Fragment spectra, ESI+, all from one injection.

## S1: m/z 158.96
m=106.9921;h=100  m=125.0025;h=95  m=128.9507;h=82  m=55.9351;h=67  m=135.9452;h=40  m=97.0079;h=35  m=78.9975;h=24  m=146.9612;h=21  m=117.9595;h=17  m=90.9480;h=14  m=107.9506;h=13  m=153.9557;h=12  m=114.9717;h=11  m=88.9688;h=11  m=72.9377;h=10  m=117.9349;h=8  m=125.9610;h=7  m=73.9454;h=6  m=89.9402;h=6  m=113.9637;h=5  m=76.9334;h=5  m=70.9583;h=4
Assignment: Likely inorganic or metal-containing ion. Confidence 0.80. RT 3.2 min.

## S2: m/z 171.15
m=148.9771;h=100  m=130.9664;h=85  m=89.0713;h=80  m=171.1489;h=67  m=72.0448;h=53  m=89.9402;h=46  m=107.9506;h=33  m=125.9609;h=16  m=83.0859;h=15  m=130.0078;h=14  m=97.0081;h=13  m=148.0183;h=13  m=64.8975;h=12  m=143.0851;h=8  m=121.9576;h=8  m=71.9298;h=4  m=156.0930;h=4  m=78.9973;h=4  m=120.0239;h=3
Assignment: Low-mass fragments fit 89.0713 C3H9N2O+, 83.0859 C6H11+, 72.0448 C3H6NO+. No formula scored well. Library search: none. RT 3.2 min.

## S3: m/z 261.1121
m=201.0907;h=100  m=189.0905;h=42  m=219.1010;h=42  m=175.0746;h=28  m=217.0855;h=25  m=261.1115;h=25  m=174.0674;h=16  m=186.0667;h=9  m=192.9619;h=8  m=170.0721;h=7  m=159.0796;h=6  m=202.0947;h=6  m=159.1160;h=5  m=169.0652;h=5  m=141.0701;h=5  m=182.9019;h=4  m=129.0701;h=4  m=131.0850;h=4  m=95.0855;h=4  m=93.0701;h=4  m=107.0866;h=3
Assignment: Low-mass fragments fit 141.0701 C11H9+. No formula scored well. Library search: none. RT 3.1 min.

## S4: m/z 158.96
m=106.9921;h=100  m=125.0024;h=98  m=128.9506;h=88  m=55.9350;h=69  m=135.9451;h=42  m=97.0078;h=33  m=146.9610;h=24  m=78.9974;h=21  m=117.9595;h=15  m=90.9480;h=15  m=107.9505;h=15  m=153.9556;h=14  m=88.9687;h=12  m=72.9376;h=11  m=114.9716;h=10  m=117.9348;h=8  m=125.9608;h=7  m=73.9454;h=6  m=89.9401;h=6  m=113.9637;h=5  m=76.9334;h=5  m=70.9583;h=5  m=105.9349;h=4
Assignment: Likely inorganic or metal-containing ion. Confidence 0.80. RT 3.1 min.

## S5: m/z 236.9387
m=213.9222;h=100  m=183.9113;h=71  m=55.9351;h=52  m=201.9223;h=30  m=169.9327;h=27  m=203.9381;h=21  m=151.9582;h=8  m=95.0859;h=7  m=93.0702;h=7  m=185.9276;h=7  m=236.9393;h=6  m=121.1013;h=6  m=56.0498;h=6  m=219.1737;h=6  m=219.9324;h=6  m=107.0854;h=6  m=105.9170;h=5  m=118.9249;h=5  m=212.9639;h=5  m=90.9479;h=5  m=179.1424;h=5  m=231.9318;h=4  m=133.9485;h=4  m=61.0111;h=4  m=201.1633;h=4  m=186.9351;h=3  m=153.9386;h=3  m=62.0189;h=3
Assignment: Likely inorganic or metal-containing ion. Confidence 0.80. RT 3.2 min.

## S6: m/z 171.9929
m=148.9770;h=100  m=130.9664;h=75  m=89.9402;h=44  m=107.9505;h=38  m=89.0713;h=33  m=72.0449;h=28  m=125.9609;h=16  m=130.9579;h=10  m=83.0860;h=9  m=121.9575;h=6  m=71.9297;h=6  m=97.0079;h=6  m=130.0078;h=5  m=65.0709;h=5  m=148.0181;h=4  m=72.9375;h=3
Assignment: Likely inorganic or metal-containing ion. Confidence 0.80. RT 3.1 min.

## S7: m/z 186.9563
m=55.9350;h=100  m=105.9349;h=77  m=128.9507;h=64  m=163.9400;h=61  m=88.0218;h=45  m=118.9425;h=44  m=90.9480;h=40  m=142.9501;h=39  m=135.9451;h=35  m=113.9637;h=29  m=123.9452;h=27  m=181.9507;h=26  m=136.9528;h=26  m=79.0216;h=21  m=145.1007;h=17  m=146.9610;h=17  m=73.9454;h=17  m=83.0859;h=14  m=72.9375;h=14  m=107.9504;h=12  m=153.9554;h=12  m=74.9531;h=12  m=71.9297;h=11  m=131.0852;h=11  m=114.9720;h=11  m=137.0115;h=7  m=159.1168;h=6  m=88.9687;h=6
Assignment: Likely inorganic or metal-containing ion. Confidence 0.80. RT 3.1 min.

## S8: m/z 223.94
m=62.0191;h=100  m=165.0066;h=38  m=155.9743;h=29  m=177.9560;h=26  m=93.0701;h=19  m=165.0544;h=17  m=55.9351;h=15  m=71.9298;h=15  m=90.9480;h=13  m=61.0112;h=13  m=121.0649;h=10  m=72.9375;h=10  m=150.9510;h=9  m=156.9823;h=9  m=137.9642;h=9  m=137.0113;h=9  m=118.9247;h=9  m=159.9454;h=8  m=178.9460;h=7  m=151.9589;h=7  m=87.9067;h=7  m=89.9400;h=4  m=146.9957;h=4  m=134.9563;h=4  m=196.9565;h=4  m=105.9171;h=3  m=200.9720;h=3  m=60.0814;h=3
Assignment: No formula scored well. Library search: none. RT 3.1 min.

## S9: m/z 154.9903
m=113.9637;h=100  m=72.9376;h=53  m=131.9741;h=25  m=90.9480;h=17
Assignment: Likely inorganic or metal-containing ion. Confidence 0.80. RT 3.1 min.

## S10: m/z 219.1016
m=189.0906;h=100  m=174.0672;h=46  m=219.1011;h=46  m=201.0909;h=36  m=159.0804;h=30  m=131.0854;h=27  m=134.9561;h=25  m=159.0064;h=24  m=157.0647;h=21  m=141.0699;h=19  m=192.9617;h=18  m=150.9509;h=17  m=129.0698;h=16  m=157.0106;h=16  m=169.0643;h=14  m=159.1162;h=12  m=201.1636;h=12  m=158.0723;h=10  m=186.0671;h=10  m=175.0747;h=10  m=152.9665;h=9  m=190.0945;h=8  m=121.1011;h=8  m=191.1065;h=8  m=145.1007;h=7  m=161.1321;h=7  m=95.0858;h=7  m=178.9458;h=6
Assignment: Low-mass fragments fit 141.0699 C11H9+, 131.0854 C10H11+, 129.0698 C10H9+, 95.0858 C7H11+. No formula scored well. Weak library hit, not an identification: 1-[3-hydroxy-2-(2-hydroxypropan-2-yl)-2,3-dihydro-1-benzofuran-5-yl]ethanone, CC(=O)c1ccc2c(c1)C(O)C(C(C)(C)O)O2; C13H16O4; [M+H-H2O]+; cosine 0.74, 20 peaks. RT 3.2 min.

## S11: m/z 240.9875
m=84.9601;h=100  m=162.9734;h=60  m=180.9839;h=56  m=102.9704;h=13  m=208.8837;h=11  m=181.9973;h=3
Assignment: Likely inorganic or metal-containing ion. Confidence 0.80. RT 3.1 min.

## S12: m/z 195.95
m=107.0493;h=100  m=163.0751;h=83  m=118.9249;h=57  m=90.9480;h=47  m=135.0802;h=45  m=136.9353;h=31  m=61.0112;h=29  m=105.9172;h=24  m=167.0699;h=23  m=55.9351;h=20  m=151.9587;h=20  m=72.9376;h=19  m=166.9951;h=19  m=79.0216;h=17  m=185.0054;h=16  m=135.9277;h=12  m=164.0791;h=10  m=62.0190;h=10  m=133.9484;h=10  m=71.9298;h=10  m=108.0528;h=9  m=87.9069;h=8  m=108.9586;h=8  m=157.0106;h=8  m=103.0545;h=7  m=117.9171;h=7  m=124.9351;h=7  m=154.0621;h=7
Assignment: Reads as iron adduct ion (FeC4H4N4S+). Confidence 0.97. RT 3.2 min.

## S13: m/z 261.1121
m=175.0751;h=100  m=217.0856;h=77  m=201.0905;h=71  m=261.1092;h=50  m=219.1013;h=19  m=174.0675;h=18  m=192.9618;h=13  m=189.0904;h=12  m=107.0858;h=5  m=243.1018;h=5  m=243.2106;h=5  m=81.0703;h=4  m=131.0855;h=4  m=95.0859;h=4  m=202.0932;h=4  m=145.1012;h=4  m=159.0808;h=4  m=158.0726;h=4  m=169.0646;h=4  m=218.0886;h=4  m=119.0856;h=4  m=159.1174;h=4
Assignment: No formula scored well. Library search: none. RT 3.2 min.

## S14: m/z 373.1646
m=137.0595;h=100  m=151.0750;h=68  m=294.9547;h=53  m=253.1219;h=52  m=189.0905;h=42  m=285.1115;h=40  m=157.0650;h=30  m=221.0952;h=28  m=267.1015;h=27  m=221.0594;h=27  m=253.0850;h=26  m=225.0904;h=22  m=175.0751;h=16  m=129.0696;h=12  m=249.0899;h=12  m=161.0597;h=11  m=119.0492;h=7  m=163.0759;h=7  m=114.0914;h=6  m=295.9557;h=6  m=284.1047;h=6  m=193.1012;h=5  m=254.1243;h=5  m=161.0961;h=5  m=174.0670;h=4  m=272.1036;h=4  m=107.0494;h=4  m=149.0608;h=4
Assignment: Low-mass fragments fit 129.0696 C10H9+, 114.0914 C6H12NO+. No formula scored well. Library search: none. RT 3.2 min.

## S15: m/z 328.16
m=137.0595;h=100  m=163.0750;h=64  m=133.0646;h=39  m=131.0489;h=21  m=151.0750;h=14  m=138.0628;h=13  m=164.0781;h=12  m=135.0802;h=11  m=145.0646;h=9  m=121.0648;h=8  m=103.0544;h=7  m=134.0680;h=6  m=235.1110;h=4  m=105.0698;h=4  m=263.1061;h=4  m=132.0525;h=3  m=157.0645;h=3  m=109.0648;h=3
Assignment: Low-mass fragments fit 121.0648 C8H9O+, 103.0544 C8H7+. No formula scored well. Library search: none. RT 3.1 min.

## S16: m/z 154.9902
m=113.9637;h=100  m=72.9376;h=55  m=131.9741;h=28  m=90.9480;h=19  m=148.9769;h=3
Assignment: Likely inorganic or metal-containing ion. Confidence 0.80. RT 3.2 min.

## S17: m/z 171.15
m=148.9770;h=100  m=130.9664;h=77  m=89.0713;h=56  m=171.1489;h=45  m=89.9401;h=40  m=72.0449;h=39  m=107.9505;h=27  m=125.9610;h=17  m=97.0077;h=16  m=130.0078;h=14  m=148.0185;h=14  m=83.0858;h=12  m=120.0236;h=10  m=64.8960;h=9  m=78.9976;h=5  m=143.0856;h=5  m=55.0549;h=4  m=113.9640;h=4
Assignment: Low-mass fragments fit 89.0713 C3H9N2O+, 83.0858 C6H11+, 72.0449 C3H6NO+. No formula scored well. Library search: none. RT 3.1 min.

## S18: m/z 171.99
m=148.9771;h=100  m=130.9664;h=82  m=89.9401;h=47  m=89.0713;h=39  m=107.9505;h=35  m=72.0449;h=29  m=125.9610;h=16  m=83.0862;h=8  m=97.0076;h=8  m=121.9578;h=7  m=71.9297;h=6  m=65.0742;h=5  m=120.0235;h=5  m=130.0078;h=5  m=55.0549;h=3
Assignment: Likely inorganic or metal-containing ion. Confidence 0.80. RT 3.2 min.

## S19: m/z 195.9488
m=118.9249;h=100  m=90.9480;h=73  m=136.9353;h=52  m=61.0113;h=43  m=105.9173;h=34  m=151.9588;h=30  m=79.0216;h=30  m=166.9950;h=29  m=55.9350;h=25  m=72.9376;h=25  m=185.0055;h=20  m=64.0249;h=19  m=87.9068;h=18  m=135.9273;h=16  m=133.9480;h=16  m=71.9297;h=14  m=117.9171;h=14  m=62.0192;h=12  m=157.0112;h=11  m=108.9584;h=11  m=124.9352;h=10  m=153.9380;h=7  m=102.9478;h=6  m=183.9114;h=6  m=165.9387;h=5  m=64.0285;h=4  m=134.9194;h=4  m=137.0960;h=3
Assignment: Likely inorganic or metal-containing ion. Confidence 0.80. RT 3.1 min.

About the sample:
Organism: Euphorbiaceae
Instrument: Q-Exactive Plus
Preparation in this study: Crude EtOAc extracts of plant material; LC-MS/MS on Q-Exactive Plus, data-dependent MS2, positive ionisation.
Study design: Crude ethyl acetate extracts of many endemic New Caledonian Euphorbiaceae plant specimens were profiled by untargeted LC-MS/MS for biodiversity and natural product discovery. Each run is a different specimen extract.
Extract: ethyl acetate
Material: plant crude extract
Setting: New Caledonia
Method: Q-Exactive Plus, ddMS2, positive mode
Data set: New Caledonian Euphorbiaceae part2
